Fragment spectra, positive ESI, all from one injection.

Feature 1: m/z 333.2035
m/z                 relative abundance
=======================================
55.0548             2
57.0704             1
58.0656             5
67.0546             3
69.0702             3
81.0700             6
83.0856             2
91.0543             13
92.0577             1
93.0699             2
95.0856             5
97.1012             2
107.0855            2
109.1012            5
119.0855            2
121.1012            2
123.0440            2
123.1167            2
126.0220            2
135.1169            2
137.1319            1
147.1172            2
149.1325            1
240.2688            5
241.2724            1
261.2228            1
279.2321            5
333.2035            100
C18H30NaO4+; most likely C18H30O4 as [M+Na]+. No structure assigned. RT 308 s.
Peak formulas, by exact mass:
55.0548 = C4H7+
57.0704 = C4H9+
67.0546 = C5H7+
69.0702 = C5H9+
81.0700 = C6H9+
83.0856 = C6H11+
91.0543 = C7H7+
93.0699 = C7H9+
95.0856 = C7H11+
97.1012 = C7H13+
107.0855 = C8H11+
109.1012 = C8H13+
119.0855 = C9H11+
123.0440 = C7H7O2+
123.1167 = C9H15+
135.1169 = C10H15+
137.1319 = C10H17+
147.1172 = C11H15+
149.1325 = C11H17+
333.2035 = C18H30NaO4+ precursor

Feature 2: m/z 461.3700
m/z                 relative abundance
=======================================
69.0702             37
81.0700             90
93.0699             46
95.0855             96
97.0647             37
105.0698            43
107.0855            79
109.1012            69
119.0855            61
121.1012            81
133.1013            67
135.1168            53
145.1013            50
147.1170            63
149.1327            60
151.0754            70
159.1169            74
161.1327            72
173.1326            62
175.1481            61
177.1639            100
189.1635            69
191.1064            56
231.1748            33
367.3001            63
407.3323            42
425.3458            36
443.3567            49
Fragments with one fitting formula: 173.1326 C13H17+, 161.1327 C12H17+, 159.1169 C12H15+, 149.1327 C11H17+, 147.1170 C11H15+, 145.1013 C11H13+, 135.1168 C10H15+, 119.0855 C9H11+, 109.1012 C8H13+, 107.0855 C8H11+, 105.0698 C8H9+, 95.0855 C7H11+, 93.0699 C7H9+, 81.0700 C6H9+, 69.0702 C5H9+. No formula scored well. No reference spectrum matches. RT 309 s.

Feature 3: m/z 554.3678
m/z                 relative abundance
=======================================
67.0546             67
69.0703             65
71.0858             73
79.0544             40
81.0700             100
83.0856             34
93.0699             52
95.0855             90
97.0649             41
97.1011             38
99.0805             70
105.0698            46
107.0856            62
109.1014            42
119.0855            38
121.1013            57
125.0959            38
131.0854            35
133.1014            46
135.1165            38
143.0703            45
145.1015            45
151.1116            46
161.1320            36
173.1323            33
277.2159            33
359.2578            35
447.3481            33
Best ion formula, uncertain: C28H53NNaO8+. This ion alone may not settle the call. RT 309 s.
Peak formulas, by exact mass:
67.0546 = C5H7+
69.0703 = C5H9+
71.0858 = C5H11+
79.0544 = C6H7+
81.0700 = C6H9+
83.0856 = C6H11+
93.0699 = C7H9+
95.0855 = C7H11+
97.0649 = C6H9O+
97.1011 = C7H13+
99.0805 = C6H11O+
105.0698 = C8H9+
107.0856 = C8H11+
109.1014 = C8H13+
119.0855 = C9H11+
125.0959 = C8H13O+
131.0854 = C10H11+
135.1165 = C10H15+
143.0703 = C7H11O3+
145.1015 = C11H13+
151.1116 = C10H15O+
161.1320 = C12H17+
173.1323 = C13H17+
277.2159 = C18H29O2+
359.2578 = C21H36NaO3+

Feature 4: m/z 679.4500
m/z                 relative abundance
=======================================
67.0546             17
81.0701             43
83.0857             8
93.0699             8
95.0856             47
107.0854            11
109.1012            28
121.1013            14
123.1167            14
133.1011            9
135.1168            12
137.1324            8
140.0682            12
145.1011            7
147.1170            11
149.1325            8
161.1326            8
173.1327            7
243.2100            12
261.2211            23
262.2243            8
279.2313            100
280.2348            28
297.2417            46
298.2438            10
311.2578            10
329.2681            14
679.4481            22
Fragments with one fitting formula: 173.1327 C13H17+, 161.1326 C12H17+, 149.1325 C11H17+, 147.1170 C11H15+, 145.1011 C11H13+, 137.1324 C10H17+, 135.1168 C10H15+, 123.1167 C9H15+, 109.1012 C8H13+, 107.0854 C8H11+, 95.0856 C7H11+, 93.0699 C7H9+, 83.0857 C6H11+, 81.0701 C6H9+, 67.0546 C5H7+. No formula scored well. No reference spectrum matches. RT 309 s.

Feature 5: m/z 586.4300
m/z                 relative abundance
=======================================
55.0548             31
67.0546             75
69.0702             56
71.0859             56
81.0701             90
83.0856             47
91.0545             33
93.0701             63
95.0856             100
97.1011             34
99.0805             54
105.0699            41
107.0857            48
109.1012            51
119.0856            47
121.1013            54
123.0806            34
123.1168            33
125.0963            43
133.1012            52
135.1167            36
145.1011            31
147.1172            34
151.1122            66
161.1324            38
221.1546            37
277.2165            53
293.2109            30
Fragments with one fitting formula: 161.1324 C12H17+, 147.1172 C11H15+, 145.1011 C11H13+, 135.1167 C10H15+, 123.1168 C9H15+, 119.0856 C9H11+, 109.1012 C8H13+, 107.0857 C8H11+, 105.0699 C8H9+, 97.1011 C7H13+, 95.0856 C7H11+, 93.0701 C7H9+, 91.0545 C7H7+, 83.0856 C6H11+, 81.0701 C6H9+, 71.0859 C5H11+, 69.0702 C5H9+, 67.0546 C5H7+, 55.0548 C4H7+. Commonly read as 91.0545 (benzyl or tropylium), though other structures fit. Formula candidates: C32H60NO8+ (score 0.44, explains 100%). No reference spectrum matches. RT 309 s.

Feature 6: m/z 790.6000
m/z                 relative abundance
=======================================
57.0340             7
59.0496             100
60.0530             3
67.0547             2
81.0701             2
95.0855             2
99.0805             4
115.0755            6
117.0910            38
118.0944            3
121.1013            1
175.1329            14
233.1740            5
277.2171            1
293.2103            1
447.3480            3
Fragments with one fitting formula: 59.0496 C3H7O+, 57.0340 C3H5O+. No formula scored well. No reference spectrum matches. RT 310 s.

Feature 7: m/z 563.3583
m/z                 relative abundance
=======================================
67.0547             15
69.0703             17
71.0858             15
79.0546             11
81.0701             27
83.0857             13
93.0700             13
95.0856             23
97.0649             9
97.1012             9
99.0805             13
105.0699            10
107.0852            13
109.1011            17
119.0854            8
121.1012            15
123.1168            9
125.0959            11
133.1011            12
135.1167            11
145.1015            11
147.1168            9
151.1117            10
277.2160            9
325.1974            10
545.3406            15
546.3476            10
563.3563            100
Formula candidates: C32H51O8+ (score 0.58, explains 91%). Under C32H51O8+: assigned ions: 277.2160 C18H29O2+, 151.1117 C10H15O+, 147.1168 C11H15+, 145.1015 C11H13+, 135.1167 C10H15+, 125.0959 C8H13O+, 123.1168 C9H15+, 119.0854 C9H11+, 109.1011 C8H13+, 107.0852 C8H11+, 105.0699 C8H9+, 99.0805 C6H11O+, 97.1012 C7H13+, 97.0649 C6H9O+, 95.0856 C7H11+, 93.0700 C7H9+, 83.0857 C6H11+, 81.0701 C6H9+, 79.0546 C6H7+, 71.0858 C5H11+, 69.0703 C5H9+, 67.0547 C5H7+. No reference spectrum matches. RT 310 s.

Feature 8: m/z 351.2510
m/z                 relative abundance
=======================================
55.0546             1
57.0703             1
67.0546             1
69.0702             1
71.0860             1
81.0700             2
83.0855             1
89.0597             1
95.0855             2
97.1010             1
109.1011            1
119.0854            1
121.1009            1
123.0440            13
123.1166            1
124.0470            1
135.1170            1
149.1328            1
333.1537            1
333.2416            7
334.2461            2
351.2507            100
Best ion formula, uncertain: C21H35O4+. This scan alone may not settle the call. RT 310 s.
Peak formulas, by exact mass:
55.0546 = C4H7+
57.0703 = C4H9+
67.0546 = C5H7+
69.0702 = C5H9+
71.0860 = C5H11+
81.0700 = C6H9+
83.0855 = C6H11+
95.0855 = C7H11+
97.1010 = C7H13+
109.1011 = C8H13+
119.0854 = C9H11+
123.0440 = C7H7O2+
123.1166 = C9H15+
149.1328 = C11H17+
333.2416 = C21H33O3+ (loss of H2O)
351.2507 = C21H35O4+ precursor

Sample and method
Species: Mus musculus
Instrument: Q Exactive
Study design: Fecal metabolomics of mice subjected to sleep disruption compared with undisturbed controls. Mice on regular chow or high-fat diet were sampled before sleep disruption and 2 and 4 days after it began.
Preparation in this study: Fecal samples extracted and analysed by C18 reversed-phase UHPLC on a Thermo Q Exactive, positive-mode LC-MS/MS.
This injection: strain: C57BL/6N; material: feces; treatment: sleep disruption; medium: regular chow diet; latitude and longitude as deposited: 42.06 N, 87.67 W; method: C18 RP UHPLC, Q Exactive, positive mode; time: before sleep disruption
Project: ONR MouseStudy
Accession: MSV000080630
